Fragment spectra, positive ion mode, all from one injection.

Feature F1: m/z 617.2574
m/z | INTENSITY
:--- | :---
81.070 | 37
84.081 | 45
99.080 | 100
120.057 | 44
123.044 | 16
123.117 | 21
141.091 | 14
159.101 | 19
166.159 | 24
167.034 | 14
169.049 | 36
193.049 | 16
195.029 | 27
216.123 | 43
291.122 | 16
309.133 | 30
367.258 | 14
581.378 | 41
Fragments with one fitting formula: 169.049 C8H9O4+, 166.159 C11H20N+, 159.101 C8H15O3+, 141.091 C8H13O2+, 123.117 C9H15+, 123.044 C7H7O2+, 99.080 C6H11O+, 84.081 C5H10N+, 81.070 C6H9+. Retention time: 208 s.

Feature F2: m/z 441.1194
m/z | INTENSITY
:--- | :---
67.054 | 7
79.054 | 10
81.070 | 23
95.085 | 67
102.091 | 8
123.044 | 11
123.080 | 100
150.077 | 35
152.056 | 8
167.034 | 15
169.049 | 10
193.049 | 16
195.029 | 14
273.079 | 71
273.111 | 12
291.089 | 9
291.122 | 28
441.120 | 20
Likely formula C20H24O9S ([M+H]+, ion C20H25O9S+). Likely class: Macrolides and analogues. This ion alone may not settle the call. Confidence 0.88. Retention time: 207 s.
Peak assignments: 67.054 C5H7+; 79.054 C6H7+; 81.070 C6H9+; 95.085 C7H11+; 123.044 C7H7O2+; 123.080 C8H11O+; 167.034 C8H7O4+; 169.049 C8H9O4+; 193.049 C10H9O4+; 195.029 C9H7O5+; 273.079 C12H17O5S+; 273.111 C16H17O4+; 291.089 C12H19O6S+; 291.122 C16H19O5+; 441.120 C20H25O9S+ (precursor)

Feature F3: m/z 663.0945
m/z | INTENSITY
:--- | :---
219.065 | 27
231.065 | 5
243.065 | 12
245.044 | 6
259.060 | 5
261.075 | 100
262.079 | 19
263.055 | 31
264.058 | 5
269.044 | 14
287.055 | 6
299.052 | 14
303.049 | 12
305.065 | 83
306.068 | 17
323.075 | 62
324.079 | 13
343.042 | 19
Ion formula C30H24NaO16+; adduct and structure open. A better scan would help confirm this. Confidence 0.93. Retention time: 212 s.
Peak assignments: 219.065 C12H11O4+; 231.065 C13H11O4+; 243.065 C14H11O4+; 245.044 C13H9O5+; 259.060 C14H11O5+; 261.075 C14H13O5+; 263.055 C13H11O6+; 269.044 C15H9O5+; 287.055 C15H11O6+; 299.052 C14H12NaO6+; 303.049 C15H11O7+; 305.065 C15H13O7+; 323.075 C15H15O8+; 343.042 C15H12NaO8+

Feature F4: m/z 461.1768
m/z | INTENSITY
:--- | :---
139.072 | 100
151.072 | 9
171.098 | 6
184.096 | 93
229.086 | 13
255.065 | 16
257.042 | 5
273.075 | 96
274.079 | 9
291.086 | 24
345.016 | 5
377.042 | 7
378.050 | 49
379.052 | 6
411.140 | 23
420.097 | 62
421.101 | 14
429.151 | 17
Mass differences fit CH4O to 429.151. Retention time: 196 s.

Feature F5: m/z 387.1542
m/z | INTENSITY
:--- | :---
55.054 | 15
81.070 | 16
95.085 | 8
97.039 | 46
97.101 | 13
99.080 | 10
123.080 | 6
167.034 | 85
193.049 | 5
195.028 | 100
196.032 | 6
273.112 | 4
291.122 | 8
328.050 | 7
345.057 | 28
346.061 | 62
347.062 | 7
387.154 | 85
Likely formula C20H22N2O6 ([M+H]+, ion C20H23N2O6+). Confidence 0.82. Retention time: 216 s.
Peak assignments: 55.054 C4H7+; 81.070 C6H9+; 95.085 C7H11+; 97.039 C4H5N2O+; 97.101 C7H13+; 99.080 C6H11O+; 123.080 C8H11O+; 167.034 C8H7O4+; 193.049 C10H9O4+; 195.028 C9H7O5+; 273.112 C16H17O4+; 291.122 C16H19O5+ (C4H4N2O lost); 387.154 C20H23N2O6+ (precursor)

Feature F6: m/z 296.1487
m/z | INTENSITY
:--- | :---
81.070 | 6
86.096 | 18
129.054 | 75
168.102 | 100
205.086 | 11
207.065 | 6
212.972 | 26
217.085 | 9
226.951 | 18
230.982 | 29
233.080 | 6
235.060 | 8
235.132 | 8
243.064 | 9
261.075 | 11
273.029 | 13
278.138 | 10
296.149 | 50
Ion formula probably C15H22NO5+. Confidence 0.63. Retention time: 202 s.
Peak assignments: 81.070 C6H9+; 86.096 C5H12N+; 129.054 C6H9O3+; 168.102 C9H14NO2+; 205.086 C12H13O3+ (C3H9NO2 lost); 207.065 C11H11O4+ (C4H11NO lost); 217.085 C13H13O3+ (C2H9NO2 lost); 233.080 C13H13O4+ (C2H9NO lost); 235.132 C14H19O3+ (CH3NO2 lost); 278.138 C15H20NO4+ (H2O lost); 296.149 C15H22NO5+ (precursor)

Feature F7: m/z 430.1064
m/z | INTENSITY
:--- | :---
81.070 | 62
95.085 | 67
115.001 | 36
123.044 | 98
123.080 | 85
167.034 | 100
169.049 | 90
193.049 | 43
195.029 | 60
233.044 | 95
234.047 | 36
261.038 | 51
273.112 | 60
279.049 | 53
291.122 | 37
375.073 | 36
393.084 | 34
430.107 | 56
Candidate ion formulas, none certain: C20H20N3O6S+ 0.13. Fragments with one fitting formula: 169.049 C8H9O4+, 123.080 C8H11O+, 123.044 C7H7O2+, 95.085 C7H11+, 81.070 C6H9+. Retention time: 217 s.

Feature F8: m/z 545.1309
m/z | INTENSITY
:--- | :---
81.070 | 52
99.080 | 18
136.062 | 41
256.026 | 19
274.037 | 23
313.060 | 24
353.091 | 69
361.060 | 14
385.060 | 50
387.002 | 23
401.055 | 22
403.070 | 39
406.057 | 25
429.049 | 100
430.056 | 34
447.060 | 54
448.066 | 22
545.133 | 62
Fragments with one fitting formula: 136.062 C5H6N5+, 99.080 C6H11O+, 81.070 C6H9+. Retention time: 207 s.

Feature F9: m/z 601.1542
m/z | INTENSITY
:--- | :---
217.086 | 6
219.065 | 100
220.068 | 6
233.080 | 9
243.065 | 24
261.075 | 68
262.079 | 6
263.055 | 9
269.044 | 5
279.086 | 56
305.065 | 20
Ion formula probably C29H29O14+. Confidence 0.80. Retention time: 214 s.
Peak assignments: 217.086 C13H13O3+; 219.065 C12H11O4+; 233.080 C13H13O4+; 243.065 C14H11O4+; 261.075 C14H13O5+; 263.055 C13H11O6+; 269.044 C15H9O5+; 279.086 C14H15O6+; 305.065 C15H13O7+

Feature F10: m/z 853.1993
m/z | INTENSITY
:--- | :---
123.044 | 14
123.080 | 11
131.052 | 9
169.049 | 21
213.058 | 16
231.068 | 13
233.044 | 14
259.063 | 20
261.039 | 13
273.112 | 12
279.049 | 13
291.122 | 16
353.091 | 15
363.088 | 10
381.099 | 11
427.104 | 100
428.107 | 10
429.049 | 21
Ion formula probably C38H45O18S2+. Confidence 0.60. Retention time: 203 s.
Peak assignments: 123.044 C7H7O2+; 123.080 C8H11O+; 131.052 C6H11OS+; 169.049 C8H9O4+; 213.058 C10H13O3S+; 231.068 C10H15O4S+; 233.044 C12H9O5+; 259.063 C11H15O5S+; 273.112 C16H17O4+; 279.049 C13H11O7+; 353.091 C9H21O14+; 363.088 C18H19O6S+; 381.099 C18H21O7S+; 427.104 C19H23O9S+; 429.049 C13H17O16+

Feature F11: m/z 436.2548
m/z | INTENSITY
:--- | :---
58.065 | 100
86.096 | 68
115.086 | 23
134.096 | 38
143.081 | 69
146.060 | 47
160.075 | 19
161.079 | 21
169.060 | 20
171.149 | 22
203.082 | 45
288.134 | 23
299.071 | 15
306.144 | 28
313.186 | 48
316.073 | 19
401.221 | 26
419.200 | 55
Ion formula probably C21H34N5O5+. This ion alone may not settle the call. Confidence 0.83. Retention time: 225 s.
Peak assignments: 58.065 C3H8N+; 86.096 C5H12N+; 115.086 C5H11N2O+; 134.096 C9H12N+; 143.081 C6H11N2O2+; 146.060 C9H8NO+; 160.075 C10H10NO+; 169.060 C7H9N2O3+; 171.149 C9H19N2O+; 203.082 C11H11N2O2+; 288.134 C15H18N3O3+; 306.144 C15H20N3O4+; 313.186 C14H25N4O4+

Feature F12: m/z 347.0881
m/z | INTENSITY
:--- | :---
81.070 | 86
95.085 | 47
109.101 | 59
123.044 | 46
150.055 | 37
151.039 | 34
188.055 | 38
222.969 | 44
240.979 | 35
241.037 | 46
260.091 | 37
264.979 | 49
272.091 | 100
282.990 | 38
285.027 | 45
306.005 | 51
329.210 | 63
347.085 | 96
Fragments with one fitting formula: 123.044 C7H7O2+, 109.101 C8H13+, 95.085 C7H11+, 81.070 C6H9+. Retention time: 206 s.

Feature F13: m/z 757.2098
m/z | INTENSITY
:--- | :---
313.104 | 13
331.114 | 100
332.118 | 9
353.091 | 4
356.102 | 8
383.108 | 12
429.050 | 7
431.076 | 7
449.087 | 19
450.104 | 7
Candidate ion formulas, none certain: C32H41N2O17S+ 0.61. Under C32H41N2O17S+: fragment formulas: 450.104 C20H20NO11+, 429.050 C13H17O16+, 331.114 C22H19OS+, 313.104 C22H17S+. Retention time: 204 s.

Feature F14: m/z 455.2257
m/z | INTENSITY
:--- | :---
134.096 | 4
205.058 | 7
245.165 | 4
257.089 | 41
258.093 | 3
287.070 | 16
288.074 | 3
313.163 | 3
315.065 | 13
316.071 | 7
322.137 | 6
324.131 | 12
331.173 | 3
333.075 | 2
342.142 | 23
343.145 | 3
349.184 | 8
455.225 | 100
Ion formula probably C21H36NaO9+. A better scan would help confirm this. Retention time: 224 s.

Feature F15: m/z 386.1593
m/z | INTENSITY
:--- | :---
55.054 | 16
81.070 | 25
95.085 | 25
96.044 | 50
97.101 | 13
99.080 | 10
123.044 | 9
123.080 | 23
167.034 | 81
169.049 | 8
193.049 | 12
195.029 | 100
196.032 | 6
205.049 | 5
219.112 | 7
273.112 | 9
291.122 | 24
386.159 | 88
Likely formula C21H23NO6 ([M+H]+, ion C21H24NO6+). Confidence 0.85. Retention time: 202 s.
Peak assignments: 55.054 C4H7+; 81.070 C6H9+; 95.085 C7H11+; 96.044 C5H6NO+; 97.101 C7H13+; 99.080 C6H11O+; 123.044 C7H7O2+; 123.080 C8H11O+; 167.034 C8H7O4+; 169.049 C8H9O4+; 193.049 C10H9O4+; 195.029 C9H7O5+; 205.049 C11H9O4+; 273.112 C16H17O4+; 291.122 C16H19O5+ (C5H5NO lost); 386.159 C21H24NO6+ (precursor)

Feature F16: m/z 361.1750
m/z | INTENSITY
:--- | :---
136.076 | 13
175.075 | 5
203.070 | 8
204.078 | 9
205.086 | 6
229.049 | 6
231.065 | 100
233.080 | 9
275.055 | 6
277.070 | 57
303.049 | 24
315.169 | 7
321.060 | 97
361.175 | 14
Ion formula probably C19H25N2O5+. A better scan would help confirm this. Much of the strong signal is not assigned to this ion. Retention time: 226 s.

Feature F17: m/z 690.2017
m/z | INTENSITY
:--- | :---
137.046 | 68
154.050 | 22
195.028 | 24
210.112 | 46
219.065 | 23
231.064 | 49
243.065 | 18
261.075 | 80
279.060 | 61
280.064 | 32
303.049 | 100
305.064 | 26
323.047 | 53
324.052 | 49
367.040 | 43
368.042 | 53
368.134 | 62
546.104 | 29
Fragments with one fitting formula: 154.050 C7H8NO3+, 137.046 C5H5N4O+. Retention time: 215 s.

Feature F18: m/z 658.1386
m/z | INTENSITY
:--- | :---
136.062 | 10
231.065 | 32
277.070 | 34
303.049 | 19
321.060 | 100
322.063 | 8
Ion formula probably C30H28NO16+. This ion alone may not settle the call. Confidence 0.86. Retention time: 226 s.
Peak assignments: 231.065 C13H11O4+; 277.070 C14H13O6+; 303.049 C15H11O7+; 321.060 C15H13O8+

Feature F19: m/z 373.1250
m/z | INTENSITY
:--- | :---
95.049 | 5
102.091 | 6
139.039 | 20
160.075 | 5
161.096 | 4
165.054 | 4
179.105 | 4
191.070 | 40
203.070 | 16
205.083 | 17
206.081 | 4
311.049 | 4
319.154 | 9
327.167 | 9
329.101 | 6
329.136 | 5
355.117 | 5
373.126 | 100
Ion formula probably C18H22NaO7+. This ion alone may not settle the call. Confidence 0.52. Retention time: 223 s.
Peak assignments: 95.049 C6H7O+; 139.039 C7H7O3+; 161.096 C11H13O+; 165.054 C9H9O3+; 191.070 C11H11O3+; 203.070 C12H11O3+; 205.083 C10H14NaO3+; 329.136 C17H22NaO5+ (CO2 lost); 373.126 C18H22NaO7+ (precursor)

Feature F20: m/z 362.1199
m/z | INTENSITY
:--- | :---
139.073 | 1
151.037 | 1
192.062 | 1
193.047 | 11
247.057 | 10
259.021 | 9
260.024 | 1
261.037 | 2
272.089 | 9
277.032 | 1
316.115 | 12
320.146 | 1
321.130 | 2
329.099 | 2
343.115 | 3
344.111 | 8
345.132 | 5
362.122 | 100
Ion formula probably C16H21NNaO7+. Confidence 0.80. Retention time: 198 s.
Peak assignments: 139.073 C6H12NaO2+; 151.037 C6H8NaO3+; 192.062 C8H11NNaO3+; 193.047 C8H10NaO4+; 247.057 C11H12NaO5+; 259.021 C11H8NaO6+; 261.037 C11H10NaO6+; 272.089 C13H15NNaO4+ (C3H6O3 lost); 277.032 C11H10NaO7+ (C5H11N lost); 316.115 C15H19NNaO5+ (CH2O2 lost); 344.111 C16H19NNaO6+ (H2O lost); 362.122 C16H21NNaO7+ (precursor)

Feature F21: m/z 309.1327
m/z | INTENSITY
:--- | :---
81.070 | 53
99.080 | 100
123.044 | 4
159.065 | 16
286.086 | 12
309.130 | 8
[M+H]+ of C16H20O6; best candidate, uncertain: 11-Hydroxycurvularin, CC1CCCC(O)CC(=O)c2c(O)cc(O)cc2CC(=O)O1. Confidence 0.65. Retention time: 227 s.
Peak assignments: 81.070 C6H9+; 99.080 C6H11O+; 123.044 C7H7O2+; 159.065 C7H11O4+; 309.130 C16H21O6+ (precursor)
Ranked candidates for C16H20O6 [M+H]+: 11-Hydroxycurvularin, CC1CCCC(O)CC(=O)c2c(O)cc(O)cc2CC(=O)O1 (65%); Curvulone C, CC1CCCC(CC(=O)c2c(O)cc(O)cc2CC(=O)O)O1 (9%); Sumalactone D, CC(O)C1CCCCC(=O)c2c(O)cc(O)cc2CC(=O)O1 (4%); none of these (22%)

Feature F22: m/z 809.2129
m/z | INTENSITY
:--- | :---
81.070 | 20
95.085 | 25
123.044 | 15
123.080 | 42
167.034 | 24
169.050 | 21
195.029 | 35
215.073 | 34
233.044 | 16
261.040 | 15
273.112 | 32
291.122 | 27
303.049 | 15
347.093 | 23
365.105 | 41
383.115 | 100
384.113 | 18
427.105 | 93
Fragments with one fitting formula: 169.050 C8H9O4+, 123.080 C8H11O+, 123.044 C7H7O2+, 95.085 C7H11+, 81.070 C6H9+. Retention time: 218 s.

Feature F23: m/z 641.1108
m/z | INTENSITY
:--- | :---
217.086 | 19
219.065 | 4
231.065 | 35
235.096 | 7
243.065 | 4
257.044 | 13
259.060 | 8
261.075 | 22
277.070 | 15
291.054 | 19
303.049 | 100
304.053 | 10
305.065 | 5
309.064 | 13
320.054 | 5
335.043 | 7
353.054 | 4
Ion formula probably C30H25O16+. Confidence 0.85. Retention time: 212 s.
Peak assignments: 217.086 C13H13O3+; 219.065 C12H11O4+; 231.065 C13H11O4+; 235.096 C13H15O4+; 243.065 C14H11O4+; 257.044 C14H9O5+; 259.060 C14H11O5+; 261.075 C14H13O5+; 277.070 C14H13O6+; 303.049 C15H11O7+; 305.065 C15H13O7+

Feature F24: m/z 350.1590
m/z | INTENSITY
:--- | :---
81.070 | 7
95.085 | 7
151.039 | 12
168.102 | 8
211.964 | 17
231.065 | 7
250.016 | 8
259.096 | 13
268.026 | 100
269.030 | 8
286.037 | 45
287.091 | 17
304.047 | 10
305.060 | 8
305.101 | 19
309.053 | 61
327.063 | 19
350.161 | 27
Ion formula C18H24NO6+; adduct and structure open. A better scan would help confirm this. Much of the strong signal is not assigned to this ion. Retention time: 200 s.

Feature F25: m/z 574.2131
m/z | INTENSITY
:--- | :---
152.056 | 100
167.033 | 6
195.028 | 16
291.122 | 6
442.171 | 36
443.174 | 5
Ion formula probably C26H40NO9S2+. Confidence 0.51. Retention time: 192 s.
Peak assignments: 152.056 C5H14NS2+; 167.033 C8H7O4+; 442.171 C21H32NO5S2+

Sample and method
Source: Alternaria
Instrument: Q Exactive
Extract: ethyl acetate
Time: 3 weeks
Material: fungal culture extract
Method: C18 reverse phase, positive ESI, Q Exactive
Title: Chemical and Genetic Fungal Diversity
